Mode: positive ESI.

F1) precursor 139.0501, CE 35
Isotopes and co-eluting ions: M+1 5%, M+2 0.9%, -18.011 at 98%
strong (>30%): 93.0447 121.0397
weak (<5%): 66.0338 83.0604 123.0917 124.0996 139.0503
[M+H]+ of C6H6N2O2; best candidate, uncertain: Urocanic acid, O=C(O)C=Cc1cnc[nH]1. Class: Azoles. Retention 208 s.
Chance of each structure for C6H6N2O2 [M+H]+: 61% Urocanic acid, O=C(O)C=Cc1cnc[nH]1; 39% not listed
Fragment ions: 66.0338 = C4H4N+; 93.0447 = C5H5N2+; 121.0397 = C6H5N2O+; 139.0503 = precursor

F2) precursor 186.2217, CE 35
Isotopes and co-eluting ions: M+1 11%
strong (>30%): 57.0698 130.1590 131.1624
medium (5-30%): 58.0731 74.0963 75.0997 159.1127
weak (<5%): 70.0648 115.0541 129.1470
The ion is C12H28N+. Some main peaks are unassigned, so the spectrum may be mixed. Retention 210 s.

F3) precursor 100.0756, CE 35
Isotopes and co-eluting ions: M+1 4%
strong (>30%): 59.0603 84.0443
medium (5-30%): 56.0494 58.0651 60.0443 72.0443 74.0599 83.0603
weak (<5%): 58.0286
The ion is C5H10NO+. Some main peaks are unassigned, so the spectrum may be mixed. Retention 208 s.

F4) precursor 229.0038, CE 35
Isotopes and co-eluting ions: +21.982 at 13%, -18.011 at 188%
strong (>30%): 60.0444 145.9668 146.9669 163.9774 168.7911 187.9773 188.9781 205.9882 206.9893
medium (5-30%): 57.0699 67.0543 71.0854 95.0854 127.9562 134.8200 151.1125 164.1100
Likely inorganic or metal-containing ion. This scan alone may not settle the call. Retention 210 s.

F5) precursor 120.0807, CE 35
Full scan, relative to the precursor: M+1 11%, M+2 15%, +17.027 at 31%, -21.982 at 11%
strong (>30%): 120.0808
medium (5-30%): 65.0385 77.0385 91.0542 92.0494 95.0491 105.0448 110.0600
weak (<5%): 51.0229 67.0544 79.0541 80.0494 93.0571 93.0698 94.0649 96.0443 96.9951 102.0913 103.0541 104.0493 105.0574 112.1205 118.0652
The ion is C8H10N+. Class: Pyridines and derivatives. Retention 209 s.
Fragment ions: 51.0229 = C4H3+; 65.0385 = C5H5+; 67.0544 = C5H7+; 77.0385 = C6H5+; 79.0541 = C6H7+; 80.0494 = C5H6N+; 91.0542 = C7H7+; 92.0494 = C6H6N+; 93.0698 = C7H9+; 94.0649 = C6H8N+; 103.0541 = C8H7+; 104.0493 = C7H6N+; 105.0574 = C7H7N+•; 120.0808 = precursor

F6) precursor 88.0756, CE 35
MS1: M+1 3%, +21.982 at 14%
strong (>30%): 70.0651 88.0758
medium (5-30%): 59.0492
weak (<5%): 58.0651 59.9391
Ion C4H10NO+, likely [M+H]+ of C4H9NO; structure open. This scan alone may not settle the call. Retention 211 s.
Chance of each structure for C4H9NO [M+H]+: 37% Morpholine, C1COCCN1; 5% 2-(1-Aziridinyl)ethanol, OCCN1CC1; 58% not listed
Fragment ions: 58.0651 = C3H8N+; 59.0492 = C3H7O+; 70.0651 = C4H8N+; 88.0758 = precursor

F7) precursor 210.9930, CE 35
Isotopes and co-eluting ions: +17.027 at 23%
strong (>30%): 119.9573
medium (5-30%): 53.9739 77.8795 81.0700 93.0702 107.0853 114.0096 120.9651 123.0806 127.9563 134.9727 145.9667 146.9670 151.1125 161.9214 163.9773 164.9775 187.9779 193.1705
Likely inorganic or metal-containing ion. Retention 209 s.

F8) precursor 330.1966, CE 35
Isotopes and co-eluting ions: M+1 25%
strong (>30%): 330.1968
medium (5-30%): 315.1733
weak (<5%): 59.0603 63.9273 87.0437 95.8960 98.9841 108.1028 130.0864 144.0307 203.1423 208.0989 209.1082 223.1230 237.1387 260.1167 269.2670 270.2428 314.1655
[M+H]+ of C22H23N3; best candidate, uncertain: new fuchsin free base, CC1=CC(=C(c2ccc(N)c(C)c2)c2ccc(N)c(C)c2)C=CC1=N. Class: Benzene and substituted derivatives. Retention 208 s.
Chance of each structure for C22H23N3 [M+H]+: 67% new fuchsin free base, CC1=CC(=C(c2ccc(N)c(C)c2)c2ccc(N)c(C)c2)C=CC1=N; 3% CN=C1C=CC(=C(c2ccc(N)cc2)c2ccc(N)c(C)c2)C=C1C (in silico); 30% not listed
Fragment ions: 59.0603 = C2H7N2+; 208.0989 = C14H12N2+•; 209.1082 = C14H13N2+; 223.1230 = C15H15N2+; 237.1387 = C16H17N2+; 314.1655 = C21H20N3+; 315.1733 = C21H21N3+•; 330.1968 = precursor

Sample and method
Organism: Homo sapiens
Acquired on: Thermo Orbitrap Fusion Lumos Tribrid
Sample metadata: method: HILIC positive mode; material: pre-infusion CD19 CAR-T cells; clinical group: leukemia; sample source: CAR-T cells; outcome: Short term responders
Dataset: Immunometabolic determinants of long-term response in preinfusion CAR-T cells of the leukemia patients receiving CD19 CAR T cell therapy
